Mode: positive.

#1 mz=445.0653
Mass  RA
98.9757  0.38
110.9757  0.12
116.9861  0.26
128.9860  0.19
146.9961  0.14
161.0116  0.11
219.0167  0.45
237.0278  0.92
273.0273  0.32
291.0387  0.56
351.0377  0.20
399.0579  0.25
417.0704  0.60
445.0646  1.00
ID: Likely metal adduct ion. Estimated probability 0.63. Retention time: 39 s.

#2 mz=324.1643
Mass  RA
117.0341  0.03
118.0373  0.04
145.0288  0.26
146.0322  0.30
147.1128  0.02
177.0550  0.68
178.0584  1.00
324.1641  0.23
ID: C16H23N2O5+; most likely C16H22N2O5 as [M+H]+. No structure assigned. The selected precursor is its M+1 isotope peak. Estimated probability 0.72. Retention time: 55 s.

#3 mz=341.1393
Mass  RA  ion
137.0599  1.00  C8H9O2+
175.0394  0.21  C10H7O3+
176.0430  0.37
187.0758  0.66  C12H11O2+
189.0917  0.22  C12H13O2+
207.0657  0.24  C11H11O4+
208.0689  0.67
217.0871  0.32  C13H13O3+
279.1023  0.27  C18H15O3+
291.1024  0.37  C19H15O3+
296.1048  0.17  C18H16O4+•
311.1299  0.25  C19H19O4+
323.1280  0.52  C20H19O4+
341.1368  0.33  precursor
ID: [M+H-H2O]+ of C20H22O6; best candidate, uncertain: pinoresinol, COc1cc(C2OCC3C(c4ccc(O)c(OC)c4)OCC23)ccc1O. Estimated probability 0.69. Retention time: 69 s.
Candidates for C20H22O6 [M+H-H2O]+, with the chance of each: pinoresinol, COc1cc(C2OCC3C(c4ccc(O)c(OC)c4)OCC23)ccc1O: 0.69; COc1cc(C2c3cc(O)c(OC)cc3CC3C(O)OCC23)ccc1O: 0.08; COc1cc(C2c3cc(O)c(OC)cc3C(O)C3COCC23)ccc1O: 0.07; other: 0.16

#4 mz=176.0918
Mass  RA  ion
67.0550  0.16  C5H7+
94.0659  0.15  C6H8N+
95.0497  0.26  C6H7O+
97.0080  0.11
97.0290  0.41  C5H5O2+
98.0606  0.26  C5H8NO+
116.0708  0.14  C5H10NO2+
122.0600  0.11  C7H8NO+
123.0442  0.12  C7H7O2+
125.0026  0.45
140.0706  1.00  C7H10NO2+
141.0547  0.36  C7H9O3+
158.0811  0.51  C7H12NO3+
176.0919  0.88  precursor
ID: C7H14NO4+; most likely C7H13NO4 as [M+H]+. No structure assigned. Estimated probability 0.71. Retention time: 76 s.
Candidates for C7H13NO4 [M+H]+, with the chance of each: Calistegin B2, OC1C2CCC(O)(N2)C(O)C1O: 0.07; 3,5-dihydroxy-7-iminoheptanoic acid, N=CCC(O)CC(O)CC(=O)O: 0.06; other: 0.87

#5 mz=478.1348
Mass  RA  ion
150.0177  0.03
151.0390  1.00  C8H7O3+
195.0654  0.06  C10H11O4+
218.7574  0.03
316.0821  0.13  C16H14NO6+
345.0977  0.34  C18H17O7+
ID: Ion formula probably C22H24NO11+. Estimated probability 0.70. Retention time: 76 s.

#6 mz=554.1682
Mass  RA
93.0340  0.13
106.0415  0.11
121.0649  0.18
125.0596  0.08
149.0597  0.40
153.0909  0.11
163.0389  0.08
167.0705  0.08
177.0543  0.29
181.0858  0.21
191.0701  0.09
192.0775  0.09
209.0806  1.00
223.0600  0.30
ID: Small ions: 93.0340 C6H5O+. Candidate ion formulas, none certain: C28H28NO11+ (96% of fragment height). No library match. Retention time: 79 s.

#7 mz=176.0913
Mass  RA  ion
67.0547  0.12  C5H7+
94.0654  0.10  C6H8N+
95.0494  0.22  C6H7O+
97.0286  0.35  C5H5O2+
98.0601  0.23  C5H8NO+
100.1122  0.08
111.0435  0.09  C6H7O2+
112.0755  0.08  C6H10NO+
123.0438  0.14  C7H7O2+
125.0020  0.25
140.0701  1.00  C7H10NO2+
141.0540  0.39  C7H9O3+
158.0810  0.54  C7H12NO3+
176.0910  0.83  precursor
ID: C7H14NO4+; most likely C7H13NO4 as [M+H]+. No structure assigned. Estimated probability 0.71. Retention time: 96 s.
Candidates for C7H13NO4 [M+H]+, with the chance of each: Calistegin B2, OC1C2CCC(O)(N2)C(O)C1O: 0.07; 3,5-dihydroxy-7-iminoheptanoic acid, N=CCC(O)CC(O)CC(=O)O: 0.06; other: 0.87

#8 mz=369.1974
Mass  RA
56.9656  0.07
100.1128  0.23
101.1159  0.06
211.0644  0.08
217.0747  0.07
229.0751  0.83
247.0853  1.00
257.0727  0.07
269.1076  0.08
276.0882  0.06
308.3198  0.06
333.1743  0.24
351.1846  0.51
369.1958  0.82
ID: Likely metal adduct ion. Estimated probability 0.60. Retention time: 166 s.

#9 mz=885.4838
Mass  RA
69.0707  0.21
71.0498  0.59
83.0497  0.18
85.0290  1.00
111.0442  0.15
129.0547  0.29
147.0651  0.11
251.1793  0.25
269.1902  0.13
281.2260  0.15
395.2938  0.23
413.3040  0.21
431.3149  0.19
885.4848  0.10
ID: Small ions: 85.0290 C4H5O2+, 83.0497 C5H7O+, 71.0498 C4H7O+, 69.0707 C5H9+. No confident formula. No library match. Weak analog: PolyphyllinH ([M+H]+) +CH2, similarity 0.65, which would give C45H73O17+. Retention time: 194 s.

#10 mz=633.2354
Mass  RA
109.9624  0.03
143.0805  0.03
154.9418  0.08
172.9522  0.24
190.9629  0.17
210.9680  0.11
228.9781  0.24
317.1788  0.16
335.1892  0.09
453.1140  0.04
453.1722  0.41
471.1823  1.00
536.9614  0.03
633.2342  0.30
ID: Losses from the precursor: C6H10O5 to 471.1823, C6H12O6 to 453.1722. No confident formula. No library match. Retention time: 239 s.

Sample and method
Species: Solanum tuberosum
Instrument: Orbitrap
Study design: Potato tubers of several cultivars, mock-inoculated or inoculated with the fungus Colletotrichum coccodes, were profiled by untargeted LC-HRMS/MS. The study looks for constitutive and induced resistance-related metabolites linked to quantitative resistance to black dot.
Sample: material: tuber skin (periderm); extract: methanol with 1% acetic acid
